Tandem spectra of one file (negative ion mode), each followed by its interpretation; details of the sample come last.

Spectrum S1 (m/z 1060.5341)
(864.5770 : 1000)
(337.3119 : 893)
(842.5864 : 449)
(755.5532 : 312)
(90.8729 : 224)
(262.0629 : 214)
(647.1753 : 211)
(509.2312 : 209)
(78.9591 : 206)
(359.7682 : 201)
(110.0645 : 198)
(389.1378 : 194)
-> Ion formula probably C50H84N3O17P2-.
Peak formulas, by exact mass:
- 78.9591: O3P-
- 337.3119: C22H41O2-
- 389.1378: C17H26O8P-

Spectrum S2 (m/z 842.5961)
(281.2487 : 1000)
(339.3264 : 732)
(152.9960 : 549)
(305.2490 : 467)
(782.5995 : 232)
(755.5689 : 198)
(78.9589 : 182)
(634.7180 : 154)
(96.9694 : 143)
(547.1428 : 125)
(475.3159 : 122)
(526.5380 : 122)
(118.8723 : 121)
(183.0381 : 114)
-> Ion formula probably C46H85NO10P-. Likely class: Glycerophospholipids.
Peak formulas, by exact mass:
- 78.9589: O3P-
- 96.9694: H2O4P-
- 152.9960: C3H6O5P-
- 281.2487: C18H33O2-
- 305.2490: C20H33O2-
- 339.3264: C22H43O2-
- 526.5380: C37H68N-

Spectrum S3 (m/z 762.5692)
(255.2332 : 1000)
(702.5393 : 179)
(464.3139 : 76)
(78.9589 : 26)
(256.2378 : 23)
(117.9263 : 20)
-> Likely formula C40H80NO7P ([M+HCOO]-, ion C41H81NO9P-). Likely class: Glycerophospholipids.
Peak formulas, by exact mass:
- 255.2332: C16H31O2-
- 464.3139: C23H47NO6P-

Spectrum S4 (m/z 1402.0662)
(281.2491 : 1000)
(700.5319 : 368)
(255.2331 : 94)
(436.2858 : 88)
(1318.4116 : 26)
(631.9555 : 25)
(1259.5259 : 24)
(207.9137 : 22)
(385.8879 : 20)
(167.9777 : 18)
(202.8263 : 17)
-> Likely the lipid PE O-34:2 (C39H76NO7P, [2M-H]-). Another ion of the same compound would help confirm this.
Peak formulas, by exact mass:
- 255.2331: C16H31O2-
- 281.2491: C18H33O2-

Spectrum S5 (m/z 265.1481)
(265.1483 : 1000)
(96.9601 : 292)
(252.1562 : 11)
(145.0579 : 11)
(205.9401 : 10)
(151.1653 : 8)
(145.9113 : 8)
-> Tentative formulas, best first: C12H25O4S- 0.15.

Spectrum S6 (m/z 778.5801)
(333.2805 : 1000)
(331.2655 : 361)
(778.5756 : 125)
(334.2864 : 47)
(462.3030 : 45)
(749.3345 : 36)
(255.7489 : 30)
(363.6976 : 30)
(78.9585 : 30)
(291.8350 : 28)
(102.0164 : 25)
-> Ion formula probably C45H81NO7P-.
Peak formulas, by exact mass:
- 331.2655: C22H35O2-
- 333.2805: C22H37O2-
- 778.5756: C45H81NO7P- (precursor)

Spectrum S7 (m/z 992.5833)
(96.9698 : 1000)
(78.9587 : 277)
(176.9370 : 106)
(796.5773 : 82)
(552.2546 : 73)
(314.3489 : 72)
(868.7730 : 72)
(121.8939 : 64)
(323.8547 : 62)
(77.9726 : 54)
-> [M-H]- of C53H89NO12P2; best candidate, uncertain: CC(=O)NC1C(OP(=O)(O)OP(=O)(O)OCC=C(C)CCC=C(C)CCC=C(C)CCC=C(C)CCC=C(C)CCC=C(C)CCC=C(C)CCC=C(C)CCC=C(C)C)OC(CO)C(O)C1O.
Peak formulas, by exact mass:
- 78.9587: O3P-
- 96.9698: H2O4P-
- 552.2546: C31H39NO6P-
Chance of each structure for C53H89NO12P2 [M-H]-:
- 0.63 CC(=O)NC1C(OP(=O)(O)OP(=O)(O)OCC=C(C)CCC=C(C)CCC=C(C)CCC=C(C)CCC=C(C)CCC=C(C)CCC=C(C)CCC=C(C)CCC=C(C)C)OC(CO)C(O)C1O
- 0.37 not listed

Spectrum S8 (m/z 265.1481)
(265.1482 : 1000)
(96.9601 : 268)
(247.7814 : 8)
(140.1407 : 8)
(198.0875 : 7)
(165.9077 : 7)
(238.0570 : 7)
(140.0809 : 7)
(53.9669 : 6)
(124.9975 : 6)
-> Tentative formulas, best first: C12H25O4S- 0.15.

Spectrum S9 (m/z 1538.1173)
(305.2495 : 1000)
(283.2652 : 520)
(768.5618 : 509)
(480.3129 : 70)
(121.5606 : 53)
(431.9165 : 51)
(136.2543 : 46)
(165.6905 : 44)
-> Likely the lipid PE 38:3 (C43H80NO8P, [2M-H]-). Another ion of the same compound would help confirm this.
Peak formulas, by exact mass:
- 283.2652: C18H35O2-
- 305.2495: C20H33O2-
- 480.3129: C30H42NO4-

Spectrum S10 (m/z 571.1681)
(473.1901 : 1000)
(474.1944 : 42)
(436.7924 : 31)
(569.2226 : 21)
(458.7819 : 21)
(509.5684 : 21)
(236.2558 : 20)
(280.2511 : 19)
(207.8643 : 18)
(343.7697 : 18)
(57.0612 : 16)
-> Mass differences fit H3PO4 to 473.1901. Tentative formulas, best first: C18H36O18P- 0.82.

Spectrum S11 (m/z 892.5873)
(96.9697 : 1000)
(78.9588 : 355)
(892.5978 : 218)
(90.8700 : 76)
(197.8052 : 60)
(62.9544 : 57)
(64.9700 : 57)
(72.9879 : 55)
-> Ion formula probably C47H88ClNO10P-. Another ion of the same compound would help confirm this.

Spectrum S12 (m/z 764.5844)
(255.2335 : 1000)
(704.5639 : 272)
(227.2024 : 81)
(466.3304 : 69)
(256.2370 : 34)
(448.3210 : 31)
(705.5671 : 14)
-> Likely formula C40H82NO7P ([M+HCOO]-, ion C41H83NO9P-). Likely class: Glycerophospholipids.
Peak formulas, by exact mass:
- 227.2024: C14H27O2-
- 255.2335: C16H31O2-
- 466.3304: C23H49NO6P-
- 704.5639: C39H79NO7P- (loss of C2H4O2)

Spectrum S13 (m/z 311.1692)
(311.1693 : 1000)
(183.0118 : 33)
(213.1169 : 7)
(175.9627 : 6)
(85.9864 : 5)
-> [M-H]- of C17H28O3S; a weak lead is C11-LAS, CCCCCCC(CCCC)c1ccc(S(=O)(=O)O)cc1 or something close to it.
Peak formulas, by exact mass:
- 183.0118: C8H7O3S- (loss of C9H20)
- 311.1693: C17H27O3S- (precursor)
Chance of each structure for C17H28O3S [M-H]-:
- 0.24 C11-LAS, CCCCCCC(CCCC)c1ccc(S(=O)(=O)O)cc1
- 0.05 4-undecan-3-ylbenzenesulfonic acid, CCCCCCCCC(CC)c1ccc(S(=O)(=O)O)cc1
- 0.71 not listed

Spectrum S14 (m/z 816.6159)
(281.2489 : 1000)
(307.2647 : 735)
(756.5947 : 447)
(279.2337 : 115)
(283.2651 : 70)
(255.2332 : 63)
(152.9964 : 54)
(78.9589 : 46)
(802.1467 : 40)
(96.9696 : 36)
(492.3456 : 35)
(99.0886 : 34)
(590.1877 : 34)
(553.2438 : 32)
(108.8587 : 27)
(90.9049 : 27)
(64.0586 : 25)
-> Ion formula probably C45H87NO9P-.
Peak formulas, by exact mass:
- 78.9589: O3P-
- 152.9964: C3H6O5P-
- 255.2332: C16H31O2-
- 279.2337: C18H31O2-
- 281.2489: C18H33O2-
- 283.2651: C18H35O2-
- 307.2647: C20H35O2-
- 756.5947: C43H83NO7P- (loss of C2H4O2)

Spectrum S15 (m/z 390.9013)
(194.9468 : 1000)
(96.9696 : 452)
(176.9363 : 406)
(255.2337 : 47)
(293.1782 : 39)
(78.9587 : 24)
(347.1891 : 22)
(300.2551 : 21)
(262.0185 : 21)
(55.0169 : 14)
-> Reads as inorganic or metal-containing ion.

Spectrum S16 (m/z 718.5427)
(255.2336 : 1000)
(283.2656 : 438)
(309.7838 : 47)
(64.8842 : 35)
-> [M-H]- of C39H78NO8P; a weak lead is CCCCCCCCCCCCCCCC(=O)OCC(COP(=O)(O)OCCNCC)OC(=O)CCCCCCCCCCCCCCC or something close to it. Likely class: Glycerophospholipids.
Peak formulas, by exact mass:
- 255.2336: C16H31O2-
- 283.2656: C18H35O2-

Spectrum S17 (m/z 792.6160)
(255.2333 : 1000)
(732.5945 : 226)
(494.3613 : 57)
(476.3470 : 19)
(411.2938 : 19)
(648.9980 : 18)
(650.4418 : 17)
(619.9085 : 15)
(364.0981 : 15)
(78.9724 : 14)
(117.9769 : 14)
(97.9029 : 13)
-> A weak lead: PC O-34:0, C42H86NO7P, [M+HCOO]-.
Peak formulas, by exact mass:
- 255.2333: C16H31O2-
- 494.3613: C25H53NO6P-
- 732.5945: C41H83NO7P- (loss of C2H4O2)

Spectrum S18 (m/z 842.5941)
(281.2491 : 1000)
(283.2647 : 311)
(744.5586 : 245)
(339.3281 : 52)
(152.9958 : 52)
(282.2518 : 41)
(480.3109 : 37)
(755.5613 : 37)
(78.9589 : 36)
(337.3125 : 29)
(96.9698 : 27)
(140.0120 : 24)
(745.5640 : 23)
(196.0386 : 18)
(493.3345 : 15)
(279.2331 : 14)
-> Likely formula C46H86NO10P ([M-H]-, ion C46H85NO10P-). Likely class: Glycerophospholipids.
Peak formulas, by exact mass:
- 152.9958: C3H6O5P-
- 281.2491: C18H33O2-
- 283.2647: C18H35O2-
- 339.3281: C22H43O2-
- 744.5586: C41H79NO8P- (loss of C5H6O2)

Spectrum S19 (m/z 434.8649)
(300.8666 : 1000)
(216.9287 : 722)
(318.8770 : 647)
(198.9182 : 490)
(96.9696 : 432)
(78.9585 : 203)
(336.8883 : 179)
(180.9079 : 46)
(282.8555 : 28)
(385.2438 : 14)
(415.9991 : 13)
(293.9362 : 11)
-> Reads as inorganic or metal-containing ion.

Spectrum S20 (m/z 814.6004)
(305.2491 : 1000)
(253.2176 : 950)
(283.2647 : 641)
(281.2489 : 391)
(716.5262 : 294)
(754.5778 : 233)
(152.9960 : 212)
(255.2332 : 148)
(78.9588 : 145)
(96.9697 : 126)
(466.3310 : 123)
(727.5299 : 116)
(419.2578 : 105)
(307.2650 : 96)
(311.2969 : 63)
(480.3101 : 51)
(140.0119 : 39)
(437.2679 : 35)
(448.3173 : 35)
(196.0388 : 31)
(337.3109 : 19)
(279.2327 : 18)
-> Ion formula probably C45H85NO9P-. Likely class: Glycerophospholipids.
Peak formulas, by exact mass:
- 78.9588: O3P-
- 96.9697: H2O4P-
- 152.9960: C3H6O5P-
- 253.2176: C16H29O2-
- 255.2332: C16H31O2-
- 281.2489: C18H33O2-
- 283.2647: C18H35O2-
- 305.2491: C20H33O2-
- 307.2650: C20H35O2-
- 311.2969: C20H39O2-
- 419.2578: C21H40O6P-
- 466.3310: C23H49NO6P-
- 480.3101: C23H47NO7P-
- 716.5262: C39H75NO8P- (loss of C6H10O)
- 727.5299: C41H76O8P- (loss of C4H9NO)
- 754.5778: C43H81NO7P- (loss of C2H4O2)

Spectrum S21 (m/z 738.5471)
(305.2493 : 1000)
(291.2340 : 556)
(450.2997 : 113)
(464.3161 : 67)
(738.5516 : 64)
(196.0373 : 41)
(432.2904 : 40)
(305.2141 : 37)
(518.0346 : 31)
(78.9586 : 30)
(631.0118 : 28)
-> Likely formula C42H78NO7P ([M-H]-, ion C42H77NO7P-). Likely class: Glycerophospholipids.
Peak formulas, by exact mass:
- 291.2340: C19H31O2-
- 305.2493: C20H33O2-
- 432.2904: C22H43NO5P-
- 450.2997: C22H45NO6P-
- 464.3161: C23H47NO6P-
- 738.5516: C42H77NO7P- (precursor)

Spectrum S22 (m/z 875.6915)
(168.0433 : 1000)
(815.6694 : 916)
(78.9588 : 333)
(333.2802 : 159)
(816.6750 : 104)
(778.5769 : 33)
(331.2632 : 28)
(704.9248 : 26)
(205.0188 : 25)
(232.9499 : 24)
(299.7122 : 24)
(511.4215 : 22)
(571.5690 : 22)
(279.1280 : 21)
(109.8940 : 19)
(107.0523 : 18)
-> Likely the lipid SM 42:1;O3 (C47H95N2O7P, [M+HCOO]-).
Peak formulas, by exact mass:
- 78.9588: O3P-
- 168.0433: C4H11NO4P-
- 333.2802: C22H37O2-
- 815.6694: C46H92N2O7P- (loss of C2H4O2)

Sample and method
Source: Homo sapiens
Instrument: Thermo Q Exactive Orbitrap
Strain: LNCaP AI
Material: LNCaP AI cells
Method: negative polarity, reversed-phase C18
Extract: butanol-methanol (1:1)
Sample: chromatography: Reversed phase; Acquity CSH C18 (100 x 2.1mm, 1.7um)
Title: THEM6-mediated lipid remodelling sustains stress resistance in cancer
